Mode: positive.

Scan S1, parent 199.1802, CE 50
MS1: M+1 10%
61.077	174
74.096	999 C4H12N+
100.076	243 C5H10NO+ (C6H13N lost)
161.199	180
183.851	192
199.182	250 precursor
ID: Ion C11H23N2O+, likely [M+H]+ of C11H22N2O; structure open. Class: Organic carbonic acids and derivatives. Confidence 0.87. Retention time: 793 s.
Candidates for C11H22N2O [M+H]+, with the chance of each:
37% 3-cyclohexyl-1,1-diethylurea, CCN(CC)C(=O)NC1CCCCC1
63% none of these

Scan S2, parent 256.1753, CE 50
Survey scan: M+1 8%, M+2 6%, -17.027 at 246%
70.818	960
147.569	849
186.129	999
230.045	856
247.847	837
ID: Composition C10H26NO6+; not identified further. This ion alone may not settle the call. Some main peaks are unassigned, so the spectrum may be mixed. Retention time: 794 s.

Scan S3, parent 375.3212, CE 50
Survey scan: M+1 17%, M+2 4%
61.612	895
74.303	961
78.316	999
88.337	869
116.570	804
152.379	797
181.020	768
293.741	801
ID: Tentative composition C20H43N2O4+. This scan alone may not settle the call. Some main peaks are unassigned, so the spectrum may be mixed. Retention time: 792 s.

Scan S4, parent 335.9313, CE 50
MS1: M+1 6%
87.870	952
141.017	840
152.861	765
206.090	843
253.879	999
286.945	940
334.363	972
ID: Likely inorganic or metal-containing ion. This scan alone may not settle the call. Confidence 0.78. Retention time: 792 s.

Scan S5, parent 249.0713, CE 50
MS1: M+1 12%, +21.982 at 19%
51.067	220
61.967	228
70.029	268 C3H4NO+
72.936	247
88.039	999 C3H6NO2+
91.912	230
114.904	228
134.045	297 C4H8NO4+
ID: Composition C8H13N2O7+; not identified further. This scan alone may not settle the call. Confidence 0.96. Retention time: 792 s.

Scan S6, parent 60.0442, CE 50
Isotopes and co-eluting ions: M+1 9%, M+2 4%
42.034	17 C2H4N+ (H2O lost)
43.018	344 C2H3O+ (NH3 lost)
57.028	8
60.044	999 precursor
ID: Composition C2H6NO+; not identified further. Confidence 1.00. Retention time: 792 s.

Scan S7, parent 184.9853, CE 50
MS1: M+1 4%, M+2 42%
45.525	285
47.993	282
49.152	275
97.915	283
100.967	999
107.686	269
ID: Likely inorganic or metal-containing ion. This scan alone may not settle the call. Confidence 0.78. Retention time: 792 s.

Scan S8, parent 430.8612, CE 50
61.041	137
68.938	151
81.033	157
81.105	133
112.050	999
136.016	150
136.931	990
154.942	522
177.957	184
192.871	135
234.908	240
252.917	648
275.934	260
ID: Likely inorganic or metal-containing ion. Confidence 0.80. The spectrum may be mixed. Retention time: 793 s.

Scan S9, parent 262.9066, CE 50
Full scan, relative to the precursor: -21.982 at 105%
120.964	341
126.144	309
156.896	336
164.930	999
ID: Likely inorganic or metal-containing ion. Confidence 0.65. Retention time: 793 s.

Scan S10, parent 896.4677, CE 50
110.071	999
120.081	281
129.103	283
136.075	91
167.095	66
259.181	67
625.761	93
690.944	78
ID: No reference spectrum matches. Formula: undetermined. Low-mass fragments fit 136.075 C8H10NO+, 129.103 C6H13N2O+, 120.081 C8H10N+, 110.071 C5H8N3+. Commonly read as 120.081 (phenylalanine immonium), 110.071 (histidine immonium), though other structures fit. The spectrum may be mixed. Retention time: 793 s.

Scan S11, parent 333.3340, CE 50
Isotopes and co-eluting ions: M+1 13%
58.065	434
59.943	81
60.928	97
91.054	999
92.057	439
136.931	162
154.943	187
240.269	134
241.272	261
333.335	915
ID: [M]+ of C23H42N; probably Benzyl-dimethyl-tetradecylammonium, CCCCCCCCCCCCCC[N+](C)(C)Cc1ccccc1 or a near isomer. Class: Benzene and substituted derivatives. What was isolated is the M+1 isotope of that ion. Confidence 0.90. Retention time: 792 s.

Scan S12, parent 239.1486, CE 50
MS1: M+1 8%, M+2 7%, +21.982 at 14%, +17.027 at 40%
56.124	342
89.060	999 C4H9O2+
ID: Composition C10H23O6+; not identified further. This scan alone may not settle the call. Confidence 0.94. Retention time: 794 s.
Candidates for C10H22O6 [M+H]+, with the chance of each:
42% pentaethylene glycol, OCCOCCOCCOCCOCCO
58% none of these

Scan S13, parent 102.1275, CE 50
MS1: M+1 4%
58.065	56 C3H8N+ (C3H8 lost)
58.350	39
60.304	41
64.509	38
71.805	35
74.097	177 C4H12N+ (C2H4 lost)
102.128	999 precursor
ID: Ion C6H16N+, likely [M+H]+ of C6H15N; structure open. Class: Organonitrogen compounds. Confidence 0.91. Retention time: 793 s.
Candidates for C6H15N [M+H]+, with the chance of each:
50% Triethylamine, CCN(CC)CC
50% none of these

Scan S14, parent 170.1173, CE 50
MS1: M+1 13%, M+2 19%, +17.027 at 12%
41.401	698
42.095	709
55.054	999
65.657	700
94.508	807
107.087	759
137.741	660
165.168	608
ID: Composition C9H16NO2+; not identified further. Some main peaks are unassigned, so the spectrum may be mixed. Retention time: 793 s.

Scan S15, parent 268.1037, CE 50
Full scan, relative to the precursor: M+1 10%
50.251	167
64.714	192
105.144	179
107.812	170
136.062	999 C5H6N5+
265.760	208
ID: Composition C10H14N5O4+; not identified further. Confidence 0.94. Retention time: 793 s.
Candidates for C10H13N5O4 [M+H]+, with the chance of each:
16% 2-(hydroxymethyl)-5-(2-imino-1H-purin-9-yl)oxolane-3,4-diol, N=c1nc2c(c[nH]1)ncn2C1OC(CO)C(O)C1O
6% Adenosine, Nc1ncnc2c1ncn2C1OC(CO)C(O)C1O
4% 2-(6-aminopurin-9-yl)oxane-3,4,5-triol, Nc1ncnc2c1ncn2C1OCC(O)C(O)C1O
74% none of these

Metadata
Organism: Homo sapiens (uninfected)
Mass spectrometer: Thermo Orbitrap Exploris 240
Health: uninfected
Time: 12 h
Dose: 41 µM
Material: red blood cells
Sample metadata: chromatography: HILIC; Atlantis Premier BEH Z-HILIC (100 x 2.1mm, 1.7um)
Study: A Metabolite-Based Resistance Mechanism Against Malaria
